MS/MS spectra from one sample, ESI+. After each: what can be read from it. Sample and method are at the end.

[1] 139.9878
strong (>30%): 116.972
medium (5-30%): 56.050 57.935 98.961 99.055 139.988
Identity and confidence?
Likely inorganic or metal-containing ion. This scan alone may not settle the call. Confidence 0.78. It comes off at 6.7 min.

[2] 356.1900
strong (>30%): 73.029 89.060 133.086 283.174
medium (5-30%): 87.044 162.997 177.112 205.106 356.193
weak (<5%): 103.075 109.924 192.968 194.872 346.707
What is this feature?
Ion formula probably C14H30NO9+. Confidence 0.51. It comes off at 6.9 min.
Peaks: 356.193 precursor; 283.174 C12H27O7+; 205.106 C9H17O5+; 177.112 C8H17O4+; 133.086 C6H13O3+; 103.075 C5H11O2+; 89.060 C4H9O2+; 87.044 C4H7O2+; 73.029 C3H5O2+
Chance of each structure for C14H26O9 [M+NH4]+: O=COCCOCCOCCOCCOCCOCCOC=O (in silico) (0.09); O=C(O)CCOCCOCCOCCOCCOCCC(=O)O (0.04); none of these (0.87)

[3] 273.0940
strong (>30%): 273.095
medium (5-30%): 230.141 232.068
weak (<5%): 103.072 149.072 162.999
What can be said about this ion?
Composition C10H18NaO7+; not identified further. Another ion of the same compound would help confirm this. It comes off at 7.0 min.

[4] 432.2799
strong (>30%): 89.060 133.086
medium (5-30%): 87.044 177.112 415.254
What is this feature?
[M+NH4]+ of C18H38O10, probably Nonaethylene glycol, OCCOCCOCCOCCOCCOCCOCCOCCOCCO. Class: Organooxygen compounds. Confidence 0.88. It comes off at 6.9 min.
Peaks: 415.254 C18H39O10+; 177.112 C8H17O4+ (piece *CCOCCOCCOCCO); 133.086 C6H13O3+ (piece *CCOCCOCCO); 89.060 C4H9O2+ (piece *CCOCCO); 87.044 C4H7O2+
Chance of each structure for C18H38O10 [M+NH4]+: Nonaethylene glycol, OCCOCCOCCOCCOCCOCCOCCOCCOCCO (0.88); none of these (0.12)

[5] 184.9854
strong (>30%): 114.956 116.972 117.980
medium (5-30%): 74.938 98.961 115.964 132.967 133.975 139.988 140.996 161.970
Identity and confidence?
Likely inorganic or metal-containing ion. Confidence 0.80. It comes off at 6.7 min.

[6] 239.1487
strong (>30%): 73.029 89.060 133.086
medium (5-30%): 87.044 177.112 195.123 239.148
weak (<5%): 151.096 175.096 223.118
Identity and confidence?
[M+H]+ of C10H22O6, probably pentaethylene glycol, OCCOCCOCCOCCOCCO. Class: Organooxygen compounds. Confidence 0.88. It comes off at 6.7 min.
Peaks: 239.148 precursor; 223.118 C9H19O6+; 195.123 C8H19O5+; 177.112 C8H17O4+ (piece *CCOCCOCCOCCO); 175.096 C8H15O4+; 151.096 C6H15O4+ (piece *OCCOCCOCCO); 133.086 C6H13O3+ (piece *CCOCCOCCO); 89.060 C4H9O2+ (piece *CCOCCO); 87.044 C4H7O2+; 73.029 C3H5O2+
Chance of each structure for C10H22O6 [M+H]+: pentaethylene glycol, OCCOCCOCCOCCOCCO (0.88); none of these (0.12)

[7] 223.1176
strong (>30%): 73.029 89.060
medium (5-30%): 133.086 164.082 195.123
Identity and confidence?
Tentatively 2-[2-[2-(2-hydroxyethoxy)ethoxy]ethoxy]ethyl formate, O=COCCOCCOCCOCCO (C9H18O6, [M+H]+). Class: Carboxylic acids and derivatives. Confidence 0.54. It comes off at 6.6 min.
Peaks: 195.123 C8H19O5+; 133.086 C6H13O3+; 89.060 C4H9O2+; 73.029 C3H5O2+
Chance of each structure for C9H18O6 [M+H]+: 2-[2-[2-(2-hydroxyethoxy)ethoxy]ethoxy]ethyl formate, O=COCCOCCOCCOCCO (0.54); none of these (0.46)

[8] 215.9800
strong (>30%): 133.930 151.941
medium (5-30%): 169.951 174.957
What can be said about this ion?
Likely inorganic or metal-containing ion. Confidence 0.80. It comes off at 6.6 min.

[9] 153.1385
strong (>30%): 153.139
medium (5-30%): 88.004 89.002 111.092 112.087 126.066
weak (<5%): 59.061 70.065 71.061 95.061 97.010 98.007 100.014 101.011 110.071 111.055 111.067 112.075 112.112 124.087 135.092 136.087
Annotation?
Ion formula probably C9H17N2+. It comes off at 7.0 min.

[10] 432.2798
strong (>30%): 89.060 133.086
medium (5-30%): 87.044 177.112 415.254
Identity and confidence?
[M+NH4]+ of C18H38O10, probably Nonaethylene glycol, OCCOCCOCCOCCOCCOCCOCCOCCOCCO. Class: Organooxygen compounds. Confidence 0.88. It comes off at 6.7 min.
Peaks: 415.254 C18H39O10+; 177.112 C8H17O4+ (piece *CCOCCOCCOCCO); 133.086 C6H13O3+ (piece *CCOCCOCCO); 89.060 C4H9O2+ (piece *CCOCCO); 87.044 C4H7O2+
Chance of each structure for C18H38O10 [M+NH4]+: Nonaethylene glycol, OCCOCCOCCOCCOCCOCCOCCOCCOCCO (0.88); none of these (0.12)

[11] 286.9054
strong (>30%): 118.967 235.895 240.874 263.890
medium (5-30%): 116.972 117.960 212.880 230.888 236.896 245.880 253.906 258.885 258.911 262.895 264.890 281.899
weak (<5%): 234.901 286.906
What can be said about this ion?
Likely inorganic or metal-containing ion. Confidence 0.80. It comes off at 6.7 min.

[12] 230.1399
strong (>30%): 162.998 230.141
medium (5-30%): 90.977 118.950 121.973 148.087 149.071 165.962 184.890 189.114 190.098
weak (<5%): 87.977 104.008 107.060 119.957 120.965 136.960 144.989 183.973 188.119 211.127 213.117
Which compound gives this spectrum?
Ion formula probably C12H16N5+. This scan alone may not settle the call. It comes off at 7.0 min.

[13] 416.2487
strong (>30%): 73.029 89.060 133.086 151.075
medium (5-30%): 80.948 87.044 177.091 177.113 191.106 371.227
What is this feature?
Ion C17H38NO10+, likely [M+NH4]+ of C17H34O10; structure open. Class: Carboxylic acids and derivatives. Confidence 0.87. It comes off at 6.7 min.
Peaks: 371.227 C16H35O9+; 191.106 C12H15O2+; 177.113 C8H17O4+; 177.091 C11H13O2+; 151.075 C9H11O2+; 133.086 C6H13O3+; 89.060 C4H9O2+; 87.044 C4H7O2+; 73.029 C3H5O2+
Chance of each structure for C17H34O10 [M+NH4]+: O=COCCOCCOCCOCCOCCOCCOCCOCCO (in silico) (0.21); none of these (0.79)

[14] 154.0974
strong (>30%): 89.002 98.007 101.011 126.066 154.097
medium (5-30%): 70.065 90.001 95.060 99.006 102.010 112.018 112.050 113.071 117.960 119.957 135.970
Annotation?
Ion C7H12N3O+, likely [M+H]+ of C7H11N3O; structure open. It comes off at 6.6 min.

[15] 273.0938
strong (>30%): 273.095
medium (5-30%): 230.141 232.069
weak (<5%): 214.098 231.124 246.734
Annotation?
Composition C10H18NaO7+; not identified further. Another ion of the same compound would help confirm this. It comes off at 6.8 min.

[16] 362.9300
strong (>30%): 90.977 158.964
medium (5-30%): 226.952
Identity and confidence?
Likely salt cluster ion: C2H9O10SNa6+. Confidence 0.97. It comes off at 7.0 min.

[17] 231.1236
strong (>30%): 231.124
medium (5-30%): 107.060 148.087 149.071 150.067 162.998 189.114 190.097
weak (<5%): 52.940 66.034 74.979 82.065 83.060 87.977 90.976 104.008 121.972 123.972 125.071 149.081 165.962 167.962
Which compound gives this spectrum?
Ion formula probably C12H15N4O+. Confidence 0.64. It comes off at 6.8 min.
Peaks: 231.124 precursor; 190.097 C10H12N3O+; 189.114 C10H13N4+; 150.067 C7H8N3O+; 149.071 C8H9N2O+; 148.087 C8H10N3+; 125.071 C6H9N2O+; 107.060 C6H7N2+; 83.060 C4H7N2+; 82.065 C5H8N+; 66.034 C4H4N+

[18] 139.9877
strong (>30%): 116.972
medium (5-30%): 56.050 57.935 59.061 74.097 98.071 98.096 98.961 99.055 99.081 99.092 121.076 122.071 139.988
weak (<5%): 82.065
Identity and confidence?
Likely nickel adduct ion: NiC4H6N2+. Confidence 0.60. It comes off at 6.9 min.

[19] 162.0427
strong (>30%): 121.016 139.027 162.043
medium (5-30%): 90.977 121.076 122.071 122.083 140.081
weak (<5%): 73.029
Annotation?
No confident match or formula. It comes off at 6.9 min.

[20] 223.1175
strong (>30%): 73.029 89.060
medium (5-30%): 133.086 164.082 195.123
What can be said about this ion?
Tentatively 2-[2-[2-(2-hydroxyethoxy)ethoxy]ethoxy]ethyl formate, O=COCCOCCOCCOCCO (C9H18O6, [M+H]+). Class: Carboxylic acids and derivatives. Confidence 0.54. It comes off at 6.8 min.
Peaks: 195.123 C8H19O5+; 133.086 C6H13O3+; 89.060 C4H9O2+; 73.029 C3H5O2+
Chance of each structure for C9H18O6 [M+H]+: 2-[2-[2-(2-hydroxyethoxy)ethoxy]ethoxy]ethyl formate, O=COCCOCCOCCOCCO (0.54); none of these (0.46)

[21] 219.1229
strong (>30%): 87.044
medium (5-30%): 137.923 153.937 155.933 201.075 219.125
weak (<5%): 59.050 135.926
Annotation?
By mass alone: 87.044 C4H7O2+. Candidate ion formulas, none certain: C10H19O5+ (35% of fragment height). It comes off at 6.5 min.

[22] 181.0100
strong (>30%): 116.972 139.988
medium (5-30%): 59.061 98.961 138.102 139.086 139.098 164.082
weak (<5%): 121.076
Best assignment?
Likely inorganic or metal-containing ion. This scan alone may not settle the call. Confidence 0.78. It comes off at 7.1 min.

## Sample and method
Source given for the study: environmental samples
Instrument: Q Exactive
Preparation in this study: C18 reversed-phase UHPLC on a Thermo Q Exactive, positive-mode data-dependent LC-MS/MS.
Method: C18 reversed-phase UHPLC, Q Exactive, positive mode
Dataset: EMP 500 Metabolomics
